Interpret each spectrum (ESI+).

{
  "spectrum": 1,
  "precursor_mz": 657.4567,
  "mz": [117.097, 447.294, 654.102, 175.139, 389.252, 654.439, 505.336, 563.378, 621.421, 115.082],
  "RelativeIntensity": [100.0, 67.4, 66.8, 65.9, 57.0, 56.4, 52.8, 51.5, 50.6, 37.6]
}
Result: Ion formula probably C34H66NaO10+. The call may need more than this one scan. Much of the strong signal is not assigned to this ion. tR 9.5 min.

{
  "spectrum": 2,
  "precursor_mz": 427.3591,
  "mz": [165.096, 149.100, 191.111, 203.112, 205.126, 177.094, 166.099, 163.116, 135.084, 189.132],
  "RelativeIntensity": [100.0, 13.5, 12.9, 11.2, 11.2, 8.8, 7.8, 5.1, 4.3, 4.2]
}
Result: Ion formula C29H47O2+; adduct and structure open. A better scan would help confirm this. Much of the strong signal is not assigned to this ion. tR 8.3 min.

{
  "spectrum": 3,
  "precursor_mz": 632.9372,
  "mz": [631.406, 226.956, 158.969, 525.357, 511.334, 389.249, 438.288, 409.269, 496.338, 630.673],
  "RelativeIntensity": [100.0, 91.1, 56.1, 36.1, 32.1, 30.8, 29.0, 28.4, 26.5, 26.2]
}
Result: Likely inorganic or metal-containing ion. A better scan would help confirm this. Confidence 0.72. tR 11.8 min.

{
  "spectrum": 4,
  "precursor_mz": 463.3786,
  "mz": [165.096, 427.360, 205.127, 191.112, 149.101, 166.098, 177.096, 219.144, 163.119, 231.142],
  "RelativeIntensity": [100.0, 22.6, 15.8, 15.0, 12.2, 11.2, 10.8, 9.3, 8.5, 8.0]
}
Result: Precursor loses 2 H2O to 427.360. Ion formula probably C29H51O4+. This ion alone may not settle the call. Much of the strong signal is not assigned to this ion. tR 8.3 min.

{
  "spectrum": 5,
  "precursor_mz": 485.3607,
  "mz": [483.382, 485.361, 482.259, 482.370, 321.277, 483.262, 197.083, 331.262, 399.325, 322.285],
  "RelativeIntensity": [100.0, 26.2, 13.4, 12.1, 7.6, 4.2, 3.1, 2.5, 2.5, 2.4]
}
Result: Ion formula probably C29H50NaO4+. This ion alone may not settle the call. Much of the strong signal is not assigned to this ion. tR 8.1 min.

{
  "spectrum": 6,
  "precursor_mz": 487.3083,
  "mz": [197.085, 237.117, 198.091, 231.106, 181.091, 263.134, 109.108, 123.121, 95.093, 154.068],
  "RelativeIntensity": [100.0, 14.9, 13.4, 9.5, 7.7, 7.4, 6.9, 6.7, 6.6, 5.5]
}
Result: Ion formula probably C29H43O6+. Much of the strong signal is not assigned to this ion. tR 7.9 min.

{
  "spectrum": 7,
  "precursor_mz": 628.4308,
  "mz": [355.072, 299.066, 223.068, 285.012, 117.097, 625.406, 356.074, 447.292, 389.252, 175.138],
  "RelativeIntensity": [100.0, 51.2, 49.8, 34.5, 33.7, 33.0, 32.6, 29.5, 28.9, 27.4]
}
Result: Likely siloxane background ion. Confidence 0.95. tR 8.9 min.

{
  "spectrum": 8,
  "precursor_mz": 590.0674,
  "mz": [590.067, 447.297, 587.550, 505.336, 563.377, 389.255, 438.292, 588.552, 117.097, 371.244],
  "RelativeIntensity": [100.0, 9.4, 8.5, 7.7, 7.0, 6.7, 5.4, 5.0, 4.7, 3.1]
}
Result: Likely inorganic or metal-containing ion. A better scan would help confirm this. Confidence 0.74. tR 10.0 min.

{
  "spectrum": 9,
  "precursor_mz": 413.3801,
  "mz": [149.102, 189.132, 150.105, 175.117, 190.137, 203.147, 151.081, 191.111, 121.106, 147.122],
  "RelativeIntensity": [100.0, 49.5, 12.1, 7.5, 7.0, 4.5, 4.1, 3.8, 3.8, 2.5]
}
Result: Ion formula probably C29H49O+. A better scan would help confirm this. Much of the strong signal is not assigned to this ion. tR 8.0 min.

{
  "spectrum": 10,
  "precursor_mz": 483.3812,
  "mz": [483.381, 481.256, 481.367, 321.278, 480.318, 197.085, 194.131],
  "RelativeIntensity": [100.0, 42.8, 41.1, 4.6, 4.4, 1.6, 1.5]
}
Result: Ion formula probably C30H52NaO3+. A better scan would help confirm this. tR 8.1 min.

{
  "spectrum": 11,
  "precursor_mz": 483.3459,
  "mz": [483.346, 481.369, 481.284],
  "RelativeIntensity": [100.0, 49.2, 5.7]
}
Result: Ion formula probably C29H48NaO4+. This ion alone may not settle the call. tR 8.5 min.

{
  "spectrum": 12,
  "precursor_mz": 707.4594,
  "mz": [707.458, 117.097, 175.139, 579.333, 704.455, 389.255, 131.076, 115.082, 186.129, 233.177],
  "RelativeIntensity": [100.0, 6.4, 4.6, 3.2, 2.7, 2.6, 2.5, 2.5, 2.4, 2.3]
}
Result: Ion formula probably C34H68NaO13+. A better scan would help confirm this. tR 8.2 min.

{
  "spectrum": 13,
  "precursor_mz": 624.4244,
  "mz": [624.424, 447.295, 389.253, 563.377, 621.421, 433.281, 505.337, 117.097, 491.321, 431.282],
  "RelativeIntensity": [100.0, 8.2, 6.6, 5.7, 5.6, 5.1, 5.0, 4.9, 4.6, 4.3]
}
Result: Formula candidates: C33H58N3O8+ (81% of fragment height). tR 10.1 min.

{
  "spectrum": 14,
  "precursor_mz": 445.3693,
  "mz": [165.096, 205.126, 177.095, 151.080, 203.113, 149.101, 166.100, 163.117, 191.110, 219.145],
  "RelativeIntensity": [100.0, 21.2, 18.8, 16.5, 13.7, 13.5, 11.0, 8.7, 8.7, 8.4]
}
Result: Ion formula probably C29H49O3+. A better scan would help confirm this. Much of the strong signal is not assigned to this ion. tR 8.4 min.

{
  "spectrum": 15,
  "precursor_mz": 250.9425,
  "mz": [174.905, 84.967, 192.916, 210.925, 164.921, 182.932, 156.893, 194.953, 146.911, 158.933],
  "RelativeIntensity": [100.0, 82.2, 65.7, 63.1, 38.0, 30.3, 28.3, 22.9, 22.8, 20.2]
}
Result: Likely inorganic or metal-containing ion. Confidence 0.80. tR 12.5 min.

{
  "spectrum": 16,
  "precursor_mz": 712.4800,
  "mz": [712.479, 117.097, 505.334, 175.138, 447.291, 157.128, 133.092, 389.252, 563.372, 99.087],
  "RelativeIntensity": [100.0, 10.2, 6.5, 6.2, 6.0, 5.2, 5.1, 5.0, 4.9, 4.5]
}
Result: Unknown. tR 9.8 min.

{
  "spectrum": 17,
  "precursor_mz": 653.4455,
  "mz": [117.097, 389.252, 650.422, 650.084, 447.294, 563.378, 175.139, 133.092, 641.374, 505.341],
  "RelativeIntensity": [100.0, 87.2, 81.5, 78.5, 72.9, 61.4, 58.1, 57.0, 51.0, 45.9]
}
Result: Not annotated. tR 8.7 min.

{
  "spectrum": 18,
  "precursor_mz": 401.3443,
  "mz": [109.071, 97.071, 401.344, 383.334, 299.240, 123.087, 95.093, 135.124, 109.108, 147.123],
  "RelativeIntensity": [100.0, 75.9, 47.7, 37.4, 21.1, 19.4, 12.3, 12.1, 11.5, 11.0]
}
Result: Precursor loses H2O to 383.334. Fragments: 383.334 C27H43O+, 299.240 C21H31O+. C27H45O2+; most likely C27H44O2 as [M+H]+. No structure assigned. Much of the strong signal is not assigned to this ion. tR 8.2 min.

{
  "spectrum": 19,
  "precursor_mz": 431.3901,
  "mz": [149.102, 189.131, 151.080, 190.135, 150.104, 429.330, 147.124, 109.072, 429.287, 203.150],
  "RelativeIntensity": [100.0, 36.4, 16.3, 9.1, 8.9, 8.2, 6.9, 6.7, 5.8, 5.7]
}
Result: Ion formula probably C29H51O2+. This ion alone may not settle the call. Much of the strong signal is not assigned to this ion. tR 8.0 min.

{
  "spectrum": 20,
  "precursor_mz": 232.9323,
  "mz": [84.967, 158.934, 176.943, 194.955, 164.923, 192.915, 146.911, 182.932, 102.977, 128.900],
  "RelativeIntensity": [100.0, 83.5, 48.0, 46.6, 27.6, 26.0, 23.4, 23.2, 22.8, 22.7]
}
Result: Likely inorganic or metal-containing ion. Confidence 0.80. tR 12.5 min.

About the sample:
Source: Mus musculus
MS platform: impact
Time: day 90 post-infection
Method: LC-MS C18 positive ESI, maXis Impact
Latitude and longitude as deposited: 32.84 N, 117.26 W
Infection phase: post
Health: Chagas disease (infected)
Treatment: Trypanosoma cruzi infection (CL+Luc)
Material: feces
Extract: 50% methanol
